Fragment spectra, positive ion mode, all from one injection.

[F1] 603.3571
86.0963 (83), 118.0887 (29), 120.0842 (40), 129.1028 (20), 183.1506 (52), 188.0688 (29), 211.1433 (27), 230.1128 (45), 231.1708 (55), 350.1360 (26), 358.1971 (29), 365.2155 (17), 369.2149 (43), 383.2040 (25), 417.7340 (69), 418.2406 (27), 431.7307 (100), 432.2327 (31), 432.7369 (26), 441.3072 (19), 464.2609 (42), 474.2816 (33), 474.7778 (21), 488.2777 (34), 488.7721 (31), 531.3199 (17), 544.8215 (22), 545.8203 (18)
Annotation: Precursor loses C6H10O5 to 441.3072. Fragments with one fitting formula: 86.0963 C5H12N+. Elutes at 3.1 min.

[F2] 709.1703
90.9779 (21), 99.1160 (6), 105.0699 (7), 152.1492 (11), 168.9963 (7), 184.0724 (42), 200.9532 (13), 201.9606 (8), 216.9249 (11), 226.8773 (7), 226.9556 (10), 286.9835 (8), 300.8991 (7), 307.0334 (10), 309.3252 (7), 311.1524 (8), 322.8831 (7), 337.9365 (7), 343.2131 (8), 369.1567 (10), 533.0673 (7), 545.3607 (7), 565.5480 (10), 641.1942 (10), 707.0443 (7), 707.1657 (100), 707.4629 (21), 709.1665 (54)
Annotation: Fragments with one fitting formula: 105.0699 C8H9+, 99.1160 C7H15+. Elutes at 6.7 min.

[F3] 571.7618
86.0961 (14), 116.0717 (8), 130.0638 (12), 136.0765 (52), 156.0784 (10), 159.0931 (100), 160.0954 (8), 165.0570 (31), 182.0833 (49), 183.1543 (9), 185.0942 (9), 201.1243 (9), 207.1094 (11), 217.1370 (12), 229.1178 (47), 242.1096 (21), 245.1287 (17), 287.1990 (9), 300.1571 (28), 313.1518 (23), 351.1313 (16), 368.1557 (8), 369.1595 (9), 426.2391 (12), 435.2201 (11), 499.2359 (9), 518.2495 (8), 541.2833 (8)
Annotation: Fragments with one fitting formula: 116.0717 C5H10NO2+, 86.0961 C5H12N+. Elutes at 2.8 min.

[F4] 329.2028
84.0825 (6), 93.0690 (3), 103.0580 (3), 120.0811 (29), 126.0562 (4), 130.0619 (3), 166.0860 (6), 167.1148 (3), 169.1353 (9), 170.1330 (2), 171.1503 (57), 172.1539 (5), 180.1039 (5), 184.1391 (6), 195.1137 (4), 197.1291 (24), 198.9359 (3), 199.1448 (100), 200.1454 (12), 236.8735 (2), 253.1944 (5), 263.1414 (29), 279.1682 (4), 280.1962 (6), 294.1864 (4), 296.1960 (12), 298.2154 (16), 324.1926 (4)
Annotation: Fragments with one fitting formula: 171.1503 C9H19N2O+, 120.0811 C8H10N+. Elutes at 2.9 min.

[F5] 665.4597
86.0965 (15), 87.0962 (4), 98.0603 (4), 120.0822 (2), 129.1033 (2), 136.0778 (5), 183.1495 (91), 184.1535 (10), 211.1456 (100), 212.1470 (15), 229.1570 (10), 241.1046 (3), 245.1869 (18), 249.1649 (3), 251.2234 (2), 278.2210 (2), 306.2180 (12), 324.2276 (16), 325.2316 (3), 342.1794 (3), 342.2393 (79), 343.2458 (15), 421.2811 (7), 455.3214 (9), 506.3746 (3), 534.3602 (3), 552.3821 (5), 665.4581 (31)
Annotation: C34H61N6O7+; most likely C34H60N6O7 as [M+H]+. No structure assigned. Class: Carboxylic acids and derivatives. (p = 0.79). Elutes at 3.5 min.
Peak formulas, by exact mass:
- 665.4581 = C34H61N6O7+ precursor
- 552.3821 = C33H50N3O4+
- 421.2811 = C22H37N4O4+
- 342.2393 = C17H32N3O4+
- 324.2276 = C17H30N3O3+
- 306.2180 = C17H28N3O2+
- 245.1869 = C12H25N2O3+
- 211.1456 = C11H19N2O2+
- 183.1495 = C10H19N2O+
- 98.0603 = C5H8NO+
- 86.0965 = C5H12N+

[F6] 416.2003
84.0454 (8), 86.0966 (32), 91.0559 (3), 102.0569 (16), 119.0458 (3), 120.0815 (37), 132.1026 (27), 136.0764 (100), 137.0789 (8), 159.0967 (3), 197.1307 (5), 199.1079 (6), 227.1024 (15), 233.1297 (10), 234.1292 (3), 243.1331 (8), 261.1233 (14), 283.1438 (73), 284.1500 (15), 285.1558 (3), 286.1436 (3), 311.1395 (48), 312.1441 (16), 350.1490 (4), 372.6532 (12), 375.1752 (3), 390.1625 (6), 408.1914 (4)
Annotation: Fragments with one fitting formula: 120.0815 C8H10N+, 86.0966 C5H12N+, 84.0454 C4H6NO+. Elutes at 3.0 min.

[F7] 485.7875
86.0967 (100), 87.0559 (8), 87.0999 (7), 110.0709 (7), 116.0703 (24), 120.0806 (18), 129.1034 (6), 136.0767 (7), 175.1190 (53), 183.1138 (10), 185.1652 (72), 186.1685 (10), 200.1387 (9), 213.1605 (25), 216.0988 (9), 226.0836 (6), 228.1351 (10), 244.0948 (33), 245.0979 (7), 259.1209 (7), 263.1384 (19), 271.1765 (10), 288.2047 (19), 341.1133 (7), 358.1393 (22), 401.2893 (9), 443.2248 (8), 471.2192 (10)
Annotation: Fragments with one fitting formula: 136.0767 C8H10NO+, 129.1034 C6H13N2O+, 120.0806 C8H10N+, 116.0703 C5H10NO2+, 87.0559 C3H7N2O+, 86.0967 C5H12N+. Elutes at 2.4 min.

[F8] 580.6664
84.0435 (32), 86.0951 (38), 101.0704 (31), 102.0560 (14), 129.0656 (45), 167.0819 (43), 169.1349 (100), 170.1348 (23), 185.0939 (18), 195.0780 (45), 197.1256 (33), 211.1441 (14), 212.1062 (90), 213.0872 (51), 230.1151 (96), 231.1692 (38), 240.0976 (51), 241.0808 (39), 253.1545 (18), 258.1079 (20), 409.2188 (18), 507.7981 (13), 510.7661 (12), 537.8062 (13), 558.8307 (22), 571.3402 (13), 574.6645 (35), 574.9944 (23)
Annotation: Fragments with one fitting formula: 169.1349 C9H17N2O+, 102.0560 C4H8NO2+, 101.0704 C4H9N2O+. Elutes at 3.3 min.

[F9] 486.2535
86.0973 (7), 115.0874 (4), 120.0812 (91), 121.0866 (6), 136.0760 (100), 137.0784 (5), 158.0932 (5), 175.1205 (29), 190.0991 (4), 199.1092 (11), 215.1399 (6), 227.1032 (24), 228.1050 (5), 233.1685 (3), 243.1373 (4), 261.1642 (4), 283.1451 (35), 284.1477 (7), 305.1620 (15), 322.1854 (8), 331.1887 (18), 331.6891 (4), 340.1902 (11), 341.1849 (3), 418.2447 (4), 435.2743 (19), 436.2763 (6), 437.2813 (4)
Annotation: Fragments with one fitting formula: 120.0812 C8H10N+, 86.0973 C5H12N+. Elutes at 2.7 min.

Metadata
Source: Prevotella nigrescens
Instrument: maXis
This injection: extract: methanol; time: 72 h anaerobic incubation; medium: fecal culture medium with bile salts; material: bacterial culture; strain: Prevotella nigrescens CC14M; method: polar C18 reverse phase, positive ESI, maXis Q-ToF
Data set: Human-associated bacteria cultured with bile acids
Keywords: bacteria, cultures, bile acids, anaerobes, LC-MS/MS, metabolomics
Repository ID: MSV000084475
